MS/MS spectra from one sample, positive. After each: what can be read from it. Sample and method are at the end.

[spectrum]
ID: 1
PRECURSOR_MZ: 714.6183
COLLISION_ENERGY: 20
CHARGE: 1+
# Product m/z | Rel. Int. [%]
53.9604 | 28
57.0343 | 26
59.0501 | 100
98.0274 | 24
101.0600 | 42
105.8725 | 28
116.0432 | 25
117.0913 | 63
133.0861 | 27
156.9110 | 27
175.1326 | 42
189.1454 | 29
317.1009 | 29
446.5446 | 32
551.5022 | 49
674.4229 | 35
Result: Best ion formula, uncertain: C47H81NNaO2+. This ion alone may not settle the call. Estimated probability 0.73. It comes off at 22.9 min.
Peak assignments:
57.0343 C3H5O+
59.0501 C3H7O+
101.0600 C5H9O2+
117.0913 C6H13O2+

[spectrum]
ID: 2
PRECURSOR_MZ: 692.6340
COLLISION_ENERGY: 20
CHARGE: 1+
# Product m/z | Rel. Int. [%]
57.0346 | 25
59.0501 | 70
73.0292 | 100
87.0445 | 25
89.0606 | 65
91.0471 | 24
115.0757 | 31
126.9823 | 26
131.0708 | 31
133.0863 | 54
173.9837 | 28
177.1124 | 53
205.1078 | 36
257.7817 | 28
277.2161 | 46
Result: Best ion formula, uncertain: C47H82NO2+. Estimated probability 0.74. It comes off at 22.8 min.
Peak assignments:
57.0346 C3H5O+
59.0501 C3H7O+
73.0292 C3H5O2+
87.0445 C4H7O2+
115.0757 C6H11O2+
277.2161 C18H29O2+

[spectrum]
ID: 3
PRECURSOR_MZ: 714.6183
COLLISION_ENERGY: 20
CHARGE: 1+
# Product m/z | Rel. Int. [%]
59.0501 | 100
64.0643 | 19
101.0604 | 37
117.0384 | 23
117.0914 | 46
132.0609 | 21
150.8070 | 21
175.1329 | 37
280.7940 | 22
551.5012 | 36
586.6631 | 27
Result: Best ion formula, uncertain: C47H81NNaO2+. This ion alone may not settle the call. Estimated probability 0.76. It comes off at 22.8 min.
Peak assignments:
59.0501 C3H7O+
101.0604 C5H9O2+
117.0914 C6H13O2+

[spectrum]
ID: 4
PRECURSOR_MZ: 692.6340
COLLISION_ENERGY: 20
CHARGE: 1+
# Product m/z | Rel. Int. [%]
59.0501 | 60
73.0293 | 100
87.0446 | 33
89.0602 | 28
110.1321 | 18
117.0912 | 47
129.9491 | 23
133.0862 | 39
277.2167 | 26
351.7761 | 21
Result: Best ion formula, uncertain: C47H82NO2+. Estimated probability 0.56. It comes off at 22.8 min.
Peak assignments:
59.0501 C3H7O+
73.0293 C3H5O2+
87.0446 C4H7O2+
117.0912 C6H13O2+
277.2167 C18H29O2+
Chance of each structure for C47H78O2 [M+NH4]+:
CCCCCC=CCC=CCC=CCCCCC(=O)OC1CCC2(C)C(=CCC3C2CCC2(C)C(C(C)CCC(CC)C(C)C)CCC32)C1 0.06
CCCCCC=CCC=CCC=CCC=CCCCC(=O)OC1CCC2(C)C(CCC3C2CCC2(C)C(C(C)CCCC(C)C)CCC32)C1 0.05
not listed 0.89

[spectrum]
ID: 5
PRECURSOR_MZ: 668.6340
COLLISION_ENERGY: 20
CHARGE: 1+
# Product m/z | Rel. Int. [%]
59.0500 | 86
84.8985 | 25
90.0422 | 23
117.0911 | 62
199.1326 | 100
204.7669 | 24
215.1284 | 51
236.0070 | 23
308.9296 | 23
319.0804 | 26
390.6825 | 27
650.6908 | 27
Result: Best ion formula, uncertain: C45H82NO2+. This scan alone may not settle the call. Some main peaks are unassigned, so the spectrum may be mixed. It comes off at 22.9 min.

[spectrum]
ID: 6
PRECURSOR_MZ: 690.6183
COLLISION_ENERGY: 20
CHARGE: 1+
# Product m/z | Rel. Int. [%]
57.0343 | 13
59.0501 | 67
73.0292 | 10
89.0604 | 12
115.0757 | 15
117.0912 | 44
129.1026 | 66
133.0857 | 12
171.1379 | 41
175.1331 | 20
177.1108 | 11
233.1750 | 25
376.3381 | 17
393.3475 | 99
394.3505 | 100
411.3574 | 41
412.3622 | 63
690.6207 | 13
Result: Best ion formula, uncertain: C45H81NNaO2+. This ion alone may not settle the call. Estimated probability 0.57. It comes off at 22.9 min.
Peak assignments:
57.0343 C3H5O+
59.0501 C3H7O+
73.0292 C3H5O2+
115.0757 C6H11O2+
117.0912 C6H13O2+
171.1379 C10H19O2+
394.3505 C28H44N+
411.3574 C27H48NaO+
690.6207 precursor

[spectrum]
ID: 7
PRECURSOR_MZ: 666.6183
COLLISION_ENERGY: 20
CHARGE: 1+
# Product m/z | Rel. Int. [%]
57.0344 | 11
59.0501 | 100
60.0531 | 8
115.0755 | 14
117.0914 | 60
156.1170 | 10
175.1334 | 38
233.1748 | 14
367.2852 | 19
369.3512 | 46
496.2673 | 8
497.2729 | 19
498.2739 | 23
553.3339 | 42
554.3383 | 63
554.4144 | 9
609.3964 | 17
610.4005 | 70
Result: Ion formula C45H80NO2+; adduct and structure open. This scan alone may not settle the call. Some main peaks are unassigned, so the spectrum may be mixed. It comes off at 22.8 min.

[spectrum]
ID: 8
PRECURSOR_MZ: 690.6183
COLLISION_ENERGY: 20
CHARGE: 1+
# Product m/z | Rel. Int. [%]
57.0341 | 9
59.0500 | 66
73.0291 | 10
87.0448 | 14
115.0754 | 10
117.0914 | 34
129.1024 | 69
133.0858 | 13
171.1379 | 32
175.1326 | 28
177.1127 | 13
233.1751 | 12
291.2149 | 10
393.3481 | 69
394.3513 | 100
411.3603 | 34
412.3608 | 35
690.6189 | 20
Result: Best ion formula, uncertain: C45H81NNaO2+. This ion alone may not settle the call. Estimated probability 0.59. It comes off at 22.9 min.
Peak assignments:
57.0341 C3H5O+
59.0500 C3H7O+
73.0291 C3H5O2+
87.0448 C4H7O2+
115.0754 C6H11O2+
117.0914 C6H13O2+
171.1379 C10H19O2+
412.3608 C28H46NO+
690.6189 precursor

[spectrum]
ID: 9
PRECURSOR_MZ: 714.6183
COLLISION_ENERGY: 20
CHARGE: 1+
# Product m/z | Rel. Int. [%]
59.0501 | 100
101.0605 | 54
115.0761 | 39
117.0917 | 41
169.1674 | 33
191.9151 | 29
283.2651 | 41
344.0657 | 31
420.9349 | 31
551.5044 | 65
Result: Best ion formula, uncertain: C47H81NNaO2+. This ion alone may not settle the call. Estimated probability 0.77. It comes off at 22.9 min.
Peak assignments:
59.0501 C3H7O+
101.0605 C5H9O2+
115.0761 C6H11O2+
117.0917 C6H13O2+
283.2651 C18H35O2+

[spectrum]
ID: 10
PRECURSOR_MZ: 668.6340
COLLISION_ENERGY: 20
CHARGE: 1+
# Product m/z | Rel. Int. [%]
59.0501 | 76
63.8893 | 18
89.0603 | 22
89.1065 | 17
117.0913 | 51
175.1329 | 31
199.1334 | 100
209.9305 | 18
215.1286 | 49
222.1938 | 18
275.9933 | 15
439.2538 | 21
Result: Best ion formula, uncertain: C45H82NO2+. This scan alone may not settle the call. Some main peaks are unassigned, so the spectrum may be mixed. It comes off at 22.9 min.

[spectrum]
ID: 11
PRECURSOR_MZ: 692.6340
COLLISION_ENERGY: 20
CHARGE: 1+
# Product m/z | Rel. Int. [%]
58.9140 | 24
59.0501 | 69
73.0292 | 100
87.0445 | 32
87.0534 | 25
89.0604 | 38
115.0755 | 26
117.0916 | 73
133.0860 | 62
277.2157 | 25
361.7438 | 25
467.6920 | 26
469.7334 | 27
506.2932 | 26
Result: Best ion formula, uncertain: C47H82NO2+. Estimated probability 0.56. It comes off at 22.9 min.
Peak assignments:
59.0501 C3H7O+
73.0292 C3H5O2+
87.0445 C4H7O2+
115.0755 C6H11O2+
117.0916 C6H13O2+
277.2157 C18H29O2+
Chance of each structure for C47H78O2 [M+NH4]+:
CCCCCC=CCC=CCC=CCCCCC(=O)OC1CCC2(C)C(=CCC3C2CCC2(C)C(C(C)CCC(CC)C(C)C)CCC32)C1 0.06
CCCCCC=CCC=CCC=CCC=CCCCC(=O)OC1CCC2(C)C(CCC3C2CCC2(C)C(C(C)CCCC(C)C)CCC32)C1 0.05
not listed 0.89

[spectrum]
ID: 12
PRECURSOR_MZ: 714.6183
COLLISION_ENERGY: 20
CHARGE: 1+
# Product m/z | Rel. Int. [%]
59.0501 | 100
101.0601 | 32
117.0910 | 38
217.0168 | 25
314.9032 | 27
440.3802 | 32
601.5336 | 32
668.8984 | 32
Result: Best ion formula, uncertain: C47H81NNaO2+. This ion alone may not settle the call. Estimated probability 0.83. It comes off at 22.8 min.
Peak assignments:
59.0501 C3H7O+
101.0601 C5H9O2+
117.0910 C6H13O2+

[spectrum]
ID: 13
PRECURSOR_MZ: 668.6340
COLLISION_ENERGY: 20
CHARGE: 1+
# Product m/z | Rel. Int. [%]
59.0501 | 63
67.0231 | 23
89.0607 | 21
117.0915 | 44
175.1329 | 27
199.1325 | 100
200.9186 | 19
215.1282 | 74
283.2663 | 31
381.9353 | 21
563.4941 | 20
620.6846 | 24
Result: Best ion formula, uncertain: C45H82NO2+. This scan alone may not settle the call. Some main peaks are unassigned, so the spectrum may be mixed. It comes off at 22.8 min.

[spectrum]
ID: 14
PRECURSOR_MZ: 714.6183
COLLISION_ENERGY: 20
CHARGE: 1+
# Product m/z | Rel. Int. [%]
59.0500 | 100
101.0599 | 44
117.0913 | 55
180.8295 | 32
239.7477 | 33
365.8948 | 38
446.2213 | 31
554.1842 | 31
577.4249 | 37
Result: Best ion formula, uncertain: C47H81NNaO2+. This ion alone may not settle the call. Some main peaks are unassigned, so the spectrum may be mixed. It comes off at 22.8 min.

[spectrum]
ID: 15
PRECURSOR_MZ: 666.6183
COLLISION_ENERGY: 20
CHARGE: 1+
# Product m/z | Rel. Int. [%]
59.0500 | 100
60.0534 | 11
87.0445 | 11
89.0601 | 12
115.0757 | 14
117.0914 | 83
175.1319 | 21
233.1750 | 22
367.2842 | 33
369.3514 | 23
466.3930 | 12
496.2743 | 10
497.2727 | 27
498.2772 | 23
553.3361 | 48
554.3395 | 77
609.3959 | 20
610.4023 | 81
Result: Ion formula C45H80NO2+; adduct and structure open. This scan alone may not settle the call. Some main peaks are unassigned, so the spectrum may be mixed. It comes off at 22.8 min.

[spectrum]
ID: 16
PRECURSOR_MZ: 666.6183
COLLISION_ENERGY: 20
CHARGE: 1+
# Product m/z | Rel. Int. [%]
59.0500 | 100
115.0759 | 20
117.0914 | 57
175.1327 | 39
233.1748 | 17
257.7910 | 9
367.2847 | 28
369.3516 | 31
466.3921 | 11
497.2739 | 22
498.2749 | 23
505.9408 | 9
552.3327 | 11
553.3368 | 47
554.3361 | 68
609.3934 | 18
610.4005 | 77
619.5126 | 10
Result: Ion formula C45H80NO2+; adduct and structure open. This scan alone may not settle the call. Some main peaks are unassigned, so the spectrum may be mixed. It comes off at 22.8 min.

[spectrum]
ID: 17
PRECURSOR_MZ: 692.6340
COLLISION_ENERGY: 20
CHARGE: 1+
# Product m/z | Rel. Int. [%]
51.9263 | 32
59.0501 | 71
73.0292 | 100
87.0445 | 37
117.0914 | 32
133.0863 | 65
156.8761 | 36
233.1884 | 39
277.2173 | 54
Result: Ion C47H82NO2+, likely [M+NH4]+ of C47H78O2; structure open. Estimated probability 0.70. It comes off at 22.8 min.
Peak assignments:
59.0501 C3H7O+
73.0292 C3H5O2+
87.0445 C4H7O2+
117.0914 C6H13O2+
233.1884 C16H25O+
277.2173 C18H29O2+

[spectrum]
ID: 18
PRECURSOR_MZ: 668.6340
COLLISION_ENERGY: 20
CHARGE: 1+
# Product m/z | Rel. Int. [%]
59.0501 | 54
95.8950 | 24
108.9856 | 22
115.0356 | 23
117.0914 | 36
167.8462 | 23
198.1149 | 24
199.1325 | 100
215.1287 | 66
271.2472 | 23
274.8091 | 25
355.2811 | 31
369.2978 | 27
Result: Best ion formula, uncertain: C45H82NO2+. Some main peaks are unassigned, so the spectrum may be mixed. It comes off at 22.8 min.

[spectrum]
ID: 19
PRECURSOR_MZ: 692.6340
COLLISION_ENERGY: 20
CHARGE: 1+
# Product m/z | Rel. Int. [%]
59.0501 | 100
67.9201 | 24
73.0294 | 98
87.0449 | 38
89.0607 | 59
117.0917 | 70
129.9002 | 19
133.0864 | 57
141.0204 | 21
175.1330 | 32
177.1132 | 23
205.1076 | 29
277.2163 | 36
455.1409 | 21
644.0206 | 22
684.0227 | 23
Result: Best ion formula, uncertain: C47H82NO2+. Estimated probability 0.56. It comes off at 22.9 min.
Peak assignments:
59.0501 C3H7O+
73.0294 C3H5O2+
87.0449 C4H7O2+
117.0917 C6H13O2+
277.2163 C18H29O2+

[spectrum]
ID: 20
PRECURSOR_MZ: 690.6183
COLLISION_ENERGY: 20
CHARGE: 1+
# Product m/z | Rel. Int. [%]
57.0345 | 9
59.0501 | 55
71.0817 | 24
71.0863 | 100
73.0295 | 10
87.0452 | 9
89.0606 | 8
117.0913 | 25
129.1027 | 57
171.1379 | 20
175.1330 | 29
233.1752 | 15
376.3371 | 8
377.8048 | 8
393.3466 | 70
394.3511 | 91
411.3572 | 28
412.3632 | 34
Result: Best ion formula, uncertain: C45H81NNaO2+. This ion alone may not settle the call. Estimated probability 0.50. It comes off at 22.8 min.
Peak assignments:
57.0345 C3H5O+
59.0501 C3H7O+
71.0863 C5H11+
73.0295 C3H5O2+
87.0452 C4H7O2+
117.0913 C6H13O2+
171.1379 C10H19O2+
411.3572 C27H48NaO+

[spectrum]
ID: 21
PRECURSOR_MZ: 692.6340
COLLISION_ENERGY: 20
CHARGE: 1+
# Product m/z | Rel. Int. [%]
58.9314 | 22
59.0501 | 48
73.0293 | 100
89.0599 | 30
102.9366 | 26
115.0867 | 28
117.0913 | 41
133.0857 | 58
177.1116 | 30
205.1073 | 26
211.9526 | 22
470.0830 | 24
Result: Best ion formula, uncertain: C47H82NO2+. This scan alone may not settle the call. It comes off at 22.9 min.

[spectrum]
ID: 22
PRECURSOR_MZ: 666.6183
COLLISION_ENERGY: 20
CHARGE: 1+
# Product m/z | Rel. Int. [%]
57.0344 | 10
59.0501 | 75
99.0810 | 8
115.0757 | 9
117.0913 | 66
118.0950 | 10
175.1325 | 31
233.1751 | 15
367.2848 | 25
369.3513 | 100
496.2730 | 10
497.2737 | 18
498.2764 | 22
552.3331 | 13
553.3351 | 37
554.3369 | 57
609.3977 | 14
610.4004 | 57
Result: Ion formula C45H80NO2+; adduct and structure open. This scan alone may not settle the call. It comes off at 22.9 min.

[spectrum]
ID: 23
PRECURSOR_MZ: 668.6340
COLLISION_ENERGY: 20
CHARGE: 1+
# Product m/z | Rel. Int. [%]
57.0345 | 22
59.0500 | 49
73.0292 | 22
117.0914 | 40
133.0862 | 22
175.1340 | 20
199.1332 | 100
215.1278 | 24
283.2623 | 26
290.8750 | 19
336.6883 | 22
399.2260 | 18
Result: Best ion formula, uncertain: C45H82NO2+. This scan alone may not settle the call. Some main peaks are unassigned, so the spectrum may be mixed. It comes off at 22.8 min.

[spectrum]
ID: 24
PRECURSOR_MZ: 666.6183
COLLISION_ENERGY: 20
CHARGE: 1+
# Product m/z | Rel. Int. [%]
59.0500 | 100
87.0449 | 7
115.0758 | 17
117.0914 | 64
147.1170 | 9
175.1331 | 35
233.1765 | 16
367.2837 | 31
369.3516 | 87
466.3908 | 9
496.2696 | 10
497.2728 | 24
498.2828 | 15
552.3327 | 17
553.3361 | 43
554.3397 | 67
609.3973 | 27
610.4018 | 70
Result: Ion formula C45H80NO2+; adduct and structure open. This scan alone may not settle the call. Estimated probability 0.93. It comes off at 22.9 min.
Peak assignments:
59.0500 C3H7O+
87.0449 C4H7O2+
115.0758 C6H11O2+
117.0914 C6H13O2+
147.1170 C11H15+
369.3516 C27H45+

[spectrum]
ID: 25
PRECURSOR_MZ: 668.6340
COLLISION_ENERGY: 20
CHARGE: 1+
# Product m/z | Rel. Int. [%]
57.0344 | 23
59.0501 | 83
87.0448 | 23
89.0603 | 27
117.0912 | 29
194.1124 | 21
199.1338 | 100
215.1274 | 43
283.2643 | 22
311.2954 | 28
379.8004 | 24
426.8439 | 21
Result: Best ion formula, uncertain: C45H82NO2+. This scan alone may not settle the call. Estimated probability 0.66. It comes off at 22.9 min.
Peak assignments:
57.0344 C3H5O+
59.0501 C3H7O+
87.0448 C4H7O2+
117.0912 C6H13O2+
283.2643 C18H35O2+
311.2954 C20H39O2+

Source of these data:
Organism: Homo sapiens
Mass spectrometer: Thermo Q Exactive Plus Orbitrap
Clinical group: obese
Material: adipose tissue
Sample: depot location: Subcutaneous
Dataset: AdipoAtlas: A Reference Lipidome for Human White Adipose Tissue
